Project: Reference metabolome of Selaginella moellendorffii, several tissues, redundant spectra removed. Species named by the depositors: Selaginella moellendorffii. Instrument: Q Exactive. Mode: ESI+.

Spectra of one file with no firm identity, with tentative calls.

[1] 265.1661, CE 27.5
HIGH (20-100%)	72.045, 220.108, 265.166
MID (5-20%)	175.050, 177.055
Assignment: [M+H]+ of C13H20N4O2, probably 3,3'-(4-Methylbenzene-1,3-diyl)bis(1,1-dimethylurea), Cc1ccc(NC(=O)N(C)C)cc1NC(=O)N(C)C. Confidence 0.75.
Possible structures for C13H20N4O2 [M+H]+ (probability): 3,3'-(4-Methylbenzene-1,3-diyl)bis(1,1-dimethylurea), Cc1ccc(NC(=O)N(C)C)cc1NC(=O)N(C)C 0.75 | other 0.25
Peaks: 72.045: C3H6NO+ | 220.108: C11H14N3O2+ (loss of C2H7N) | 265.166: precursor

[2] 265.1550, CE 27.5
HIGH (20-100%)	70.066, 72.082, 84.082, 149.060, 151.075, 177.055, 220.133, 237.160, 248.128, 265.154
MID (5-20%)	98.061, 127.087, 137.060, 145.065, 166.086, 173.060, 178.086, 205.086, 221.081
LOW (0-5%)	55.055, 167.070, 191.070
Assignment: Tentative composition C14H21N2O3+. This spectrum alone may not be enough to confirm it. Confidence 0.73.
Possible structures for C14H20N2O3 [M+H]+ (probability): Feruloylputrescine, COc1cc(C=CC(=O)NCCCCN)ccc1O 0.20 | N-(5-aminopentyl)-3-(3,4-dihydroxyphenyl)prop-2-enamide, NCCCCCNC(=O)C=Cc1ccc(O)c(O)c1 (in silico) 0.07 | COc1ccc(C=CC(=O)NCCCCN)cc1O 0.05 | other 0.68
Peaks: 55.055: C4H7+ | 70.066: C4H8N+ | 72.082: C4H10N+ | 84.082: C5H10N+ | 98.061: C5H8NO+ | 127.087: C6H11N2O+ | 137.060: C8H9O2+ | 145.065: C10H9O+ | 149.060: C9H9O2+ | 151.075: C9H11O2+ | 166.086: C9H12NO2+ (loss of C5H9NO) | 167.070: C9H11O3+ (loss of C5H10N2) | 173.060: C11H9O2+ (loss of C3H12N2O) | 177.055: C10H9O3+ (loss of C4H12N2) | 178.086: C10H12NO2+ (loss of C4H9NO) | 191.070: C11H11O3+ (loss of C3H10N2) | 205.086: C12H13O3+ (loss of C2H8N2) | 220.133: C13H18NO2+ (loss of CH3NO) | 237.160: C13H21N2O2+ (loss of CO) | 248.128: C14H18NO3+ (loss of NH3) | 265.154: precursor

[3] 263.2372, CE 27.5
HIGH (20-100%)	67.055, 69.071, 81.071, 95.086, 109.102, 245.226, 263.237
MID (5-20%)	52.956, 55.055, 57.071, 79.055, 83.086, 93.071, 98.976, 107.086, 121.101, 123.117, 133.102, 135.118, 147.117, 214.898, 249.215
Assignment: Composition C18H31O+; not identified further. Confidence 1.00.
Peaks: 55.055: C4H7+ | 57.071: C4H9+ | 67.055: C5H7+ | 69.071: C5H9+ | 79.055: C6H7+ | 81.071: C6H9+ | 83.086: C6H11+ | 93.071: C7H9+ | 95.086: C7H11+ | 107.086: C8H11+ | 109.102: C8H13+ | 121.101: C9H13+ | 123.117: C9H15+ | 133.102: C10H13+ | 135.118: C10H15+ | 147.117: C11H15+ | 245.226: C18H29+ (loss of H2O) | 263.237: precursor

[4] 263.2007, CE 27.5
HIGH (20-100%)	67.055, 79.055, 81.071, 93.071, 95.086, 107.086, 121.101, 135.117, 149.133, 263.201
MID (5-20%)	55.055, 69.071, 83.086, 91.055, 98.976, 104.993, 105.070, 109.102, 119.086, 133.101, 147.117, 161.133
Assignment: Tentatively the lipid FA 17:3;O (C17H28O3, [M+H-H2O]+). Confidence 0.56.
Peaks: 55.055: C4H7+ | 67.055: C5H7+ | 69.071: C5H9+ | 79.055: C6H7+ | 81.071: C6H9+ | 83.086: C6H11+ | 91.055: C7H7+ | 93.071: C7H9+ | 95.086: C7H11+ | 105.070: C8H9+ | 107.086: C8H11+ | 109.102: C8H13+ | 119.086: C9H11+ | 121.101: C9H13+ | 133.101: C10H13+ | 135.117: C10H15+ | 147.117: C11H15+ | 149.133: C11H17+ | 161.133: C12H17+ | 263.201: precursor

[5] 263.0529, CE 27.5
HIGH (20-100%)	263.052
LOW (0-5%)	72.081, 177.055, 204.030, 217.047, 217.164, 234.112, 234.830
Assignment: Tentative composition C11H12NaO6+. Confidence 0.52.
Peaks: 177.055: C10H9O3+ (loss of CH3NaO3) | 217.047: C10H10NaO4+ (loss of CH2O2) | 263.052: precursor

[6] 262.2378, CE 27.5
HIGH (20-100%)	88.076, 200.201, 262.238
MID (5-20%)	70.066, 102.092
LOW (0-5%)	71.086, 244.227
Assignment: [M+H]+ of C14H31NO3, probably 2-[2-(2-hydroxyethoxy)ethyl-octylamino]ethanol, CCCCCCCCN(CCO)CCOCCO. Confidence 0.70.
Possible structures for C14H31NO3 [M+H]+ (probability): 2-[2-(2-hydroxyethoxy)ethyl-octylamino]ethanol, CCCCCCCCN(CCO)CCOCCO 0.70 | other 0.30
Peaks: 70.066: C4H8N+ | 71.086: C5H11+ (*CCCCC) | 88.076: C4H10NO+ | 102.092: C5H12NO+ | 200.201: C12H26NO+ (*CCN(CCO)CCCCCCCC) | 244.227: C14H30NO2+ (loss of H2O) | 262.238: precursor

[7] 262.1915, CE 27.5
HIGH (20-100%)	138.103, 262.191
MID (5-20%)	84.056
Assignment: C15H24N3O+; most likely C15H23N3O as [M+H]+. No structure assigned. Confidence 0.89.
Possible structures for C15H23N3O [M+H]+ (probability): Cc1cc(N(C)C2C3CCOC3C2(C)C)nc(C)n1 0.28 | other 0.72
Peaks: 84.056: C3H6N3+ | 138.103: C7H12N3+ | 262.191: precursor

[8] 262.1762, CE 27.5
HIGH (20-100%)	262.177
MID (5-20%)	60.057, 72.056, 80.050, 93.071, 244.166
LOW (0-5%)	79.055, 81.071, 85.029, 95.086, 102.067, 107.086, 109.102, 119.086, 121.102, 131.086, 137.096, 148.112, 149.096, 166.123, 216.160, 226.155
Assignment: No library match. No formula scored well. Mass differences fit H2O to 244.166, 2 H2O to 226.155. Small ions: 166.123 C10H16NO+, 137.096 C9H13O+, 121.102 C9H13+, 109.102 C8H13+, 102.067 C3H8N3O+, 95.086 C7H11+, 85.029 C4H5O2+.

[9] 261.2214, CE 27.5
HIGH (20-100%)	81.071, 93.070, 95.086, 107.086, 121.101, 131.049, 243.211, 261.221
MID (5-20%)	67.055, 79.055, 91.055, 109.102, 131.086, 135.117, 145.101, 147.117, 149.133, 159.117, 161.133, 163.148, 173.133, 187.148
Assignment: Tentatively the lipid FA 18:3 (C18H30O2, [M+H-H2O]+). Confidence 0.53.
Peaks: 67.055: C5H7+ | 79.055: C6H7+ | 81.071: C6H9+ | 91.055: C7H7+ | 93.070: C7H9+ | 95.086: C7H11+ | 107.086: C8H11+ | 109.102: C8H13+ | 121.101: C9H13+ | 131.086: C10H11+ | 135.117: C10H15+ | 145.101: C11H13+ | 147.117: C11H15+ | 149.133: C11H17+ | 159.117: C12H15+ | 161.133: C12H17+ | 163.148: C12H19+ (loss of C6H10O) | 173.133: C13H17+ (loss of C5H12O) | 187.148: C14H19+ (loss of C4H10O) | 243.211: C18H27+ (loss of H2O) | 261.221: precursor

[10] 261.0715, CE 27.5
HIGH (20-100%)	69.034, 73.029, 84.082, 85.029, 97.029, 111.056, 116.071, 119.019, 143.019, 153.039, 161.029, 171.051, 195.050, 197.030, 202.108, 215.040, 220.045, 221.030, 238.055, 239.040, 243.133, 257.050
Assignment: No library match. Formula candidates: C9H13N2O7+, score 0.26. Small ions: 116.071 C5H10NO2+, 111.056 C5H7N2O+, 97.029 C5H5O2+, 85.029 C4H5O2+.

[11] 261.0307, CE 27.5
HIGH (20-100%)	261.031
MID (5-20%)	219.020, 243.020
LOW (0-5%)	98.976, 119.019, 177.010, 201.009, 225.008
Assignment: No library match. Formula candidates: C9H11Cl2N4O+, score 0.62. If right, neutral C9H10Cl2N4O, [M+H]+. Under C9H11Cl2N4O+: peaks explained: 243.020 C9H9Cl2N4+, 219.020 C7H9Cl2N4+, 98.976 C2H5Cl2+. Mass differences fit H2O to 243.020, C2H2O to 219.020.

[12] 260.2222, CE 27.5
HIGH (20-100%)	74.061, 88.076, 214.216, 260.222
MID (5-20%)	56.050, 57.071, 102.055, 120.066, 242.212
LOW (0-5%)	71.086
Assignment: C14H30NO3+; most likely C14H29NO3 as [M+H]+. No structure assigned. Confidence 0.99.
Possible structures for C14H29NO3 [M+H]+ (probability): CCCCCCCCCCN(CCO)CC(=O)O (in silico) 0.07 | CCCCCCCCCCNC(C(=O)O)C(C)O 0.04 | other 0.89
Peaks: 56.050: C3H6N+ | 57.071: C4H9+ | 71.086: C5H11+ | 74.061: C3H8NO+ | 88.076: C4H10NO+ | 102.055: C4H8NO2+ | 120.066: C4H10NO3+ | 214.216: C13H28NO+ (loss of CH2O2) | 242.212: C14H28NO2+ (loss of H2O) | 260.222: precursor

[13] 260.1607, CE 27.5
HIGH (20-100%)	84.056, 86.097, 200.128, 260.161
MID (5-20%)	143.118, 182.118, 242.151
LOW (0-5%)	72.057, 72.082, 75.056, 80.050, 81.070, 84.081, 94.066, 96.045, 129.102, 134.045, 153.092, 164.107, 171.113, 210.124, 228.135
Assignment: C11H22N3O4+; most likely C11H21N3O4 as [M+H]+. No structure assigned. Confidence 0.84.
Peaks: 72.082: C4H10N+ | 75.056: C2H7N2O+ | 80.050: C5H6N+ | 81.070: C6H9+ | 84.056: C3H6N3+ | 84.081: C5H10N+ | 86.097: C5H12N+ | 94.066: C6H8N+ | 96.045: C5H6NO+ | 129.102: C6H13N2O+ | 134.045: C4H8NO4+ | 143.118: C7H15N2O+ | 153.092: C9H13O2+ | 164.107: C10H14NO+ (loss of CH8N2O3) | 171.113: C8H15N2O2+ (loss of C3H7NO2) | 182.118: C10H16NO2+ (loss of CH6N2O2) | 200.128: C10H18NO3+ (loss of CH4N2O) | 210.124: C10H16N3O2+ (loss of CH6O2) | 228.135: C10H18N3O3+ (loss of CH4O) | 242.151: C11H20N3O3+ (loss of H2O) | 260.161: precursor

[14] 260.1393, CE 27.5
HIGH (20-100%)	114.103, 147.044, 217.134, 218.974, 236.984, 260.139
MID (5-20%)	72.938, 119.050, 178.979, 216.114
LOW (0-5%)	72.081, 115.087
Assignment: Tentative composition C14H18N3O2+. Confidence 0.66.
Peaks: 72.081: C4H10N+ | 114.103: C5H12N3+ | 115.087: C5H11N2O+ | 119.050: C8H7O+ | 147.044: C9H7O2+ | 216.114: C12H14N3O+ (loss of C2H4O) | 217.134: C13H17N2O+ (loss of HNCO) | 260.139: precursor

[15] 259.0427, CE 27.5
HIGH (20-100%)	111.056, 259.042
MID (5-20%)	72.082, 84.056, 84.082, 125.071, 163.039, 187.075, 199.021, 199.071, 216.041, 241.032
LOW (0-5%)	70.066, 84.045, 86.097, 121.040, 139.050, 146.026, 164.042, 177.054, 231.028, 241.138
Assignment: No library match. No formula scored well. Mass differences fit H2O to 241.032, C2H4O2 to 199.021. Small ions: 139.050 C6H7N2O2+, 111.056 C5H7N2O+, 84.056 C3H6N3+, 84.045 C4H6NO+.

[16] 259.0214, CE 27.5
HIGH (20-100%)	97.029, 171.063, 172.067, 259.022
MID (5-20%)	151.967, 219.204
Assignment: Tentative composition C6H12O9P+.

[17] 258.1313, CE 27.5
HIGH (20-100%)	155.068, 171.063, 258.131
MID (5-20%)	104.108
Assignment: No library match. Formula candidates: C10H21NNaO5+, score 0.17. Small ions: 104.108 C5H14NO+.

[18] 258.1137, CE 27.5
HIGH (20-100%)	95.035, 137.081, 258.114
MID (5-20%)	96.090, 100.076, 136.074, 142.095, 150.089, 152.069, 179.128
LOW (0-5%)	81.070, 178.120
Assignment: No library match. Formula candidates: C10H21NNaO3S+, score 0.14. Small ions: 137.081 C5H13O4+, 100.076 C5H10NO+.

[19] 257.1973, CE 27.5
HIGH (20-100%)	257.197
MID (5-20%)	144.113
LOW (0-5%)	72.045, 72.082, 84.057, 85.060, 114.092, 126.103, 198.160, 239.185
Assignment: C12H25N4O2+; most likely C12H24N4O2 as [M+H]+. No structure assigned. Confidence 0.84.
Peaks: 72.045: C3H6NO+ | 72.082: C4H10N+ | 84.057: C3H6N3+ | 114.092: C6H12NO+ | 126.103: C6H12N3+ | 144.113: C6H14N3O+ | 198.160: C10H20N3O+ (loss of C2H5NO) | 257.197: precursor

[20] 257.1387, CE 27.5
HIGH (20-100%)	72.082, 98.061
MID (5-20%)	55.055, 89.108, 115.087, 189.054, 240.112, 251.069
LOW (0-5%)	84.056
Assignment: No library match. No formula scored well. Small ions: 115.087 C5H11N2O+, 98.061 C5H8NO+, 89.108 C4H13N2+.

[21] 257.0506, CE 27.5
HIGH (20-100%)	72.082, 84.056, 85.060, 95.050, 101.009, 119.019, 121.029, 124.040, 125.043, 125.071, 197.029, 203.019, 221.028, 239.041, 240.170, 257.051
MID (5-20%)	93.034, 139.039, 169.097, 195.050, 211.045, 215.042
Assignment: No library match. No formula scored well. Mass differences fit H2O to 239.041, CH2O2 to 211.045, 3 H2O to 203.019, C2H4O2 to 197.029.

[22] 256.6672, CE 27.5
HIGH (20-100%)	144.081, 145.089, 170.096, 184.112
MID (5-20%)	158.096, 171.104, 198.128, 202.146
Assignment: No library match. No formula scored well.
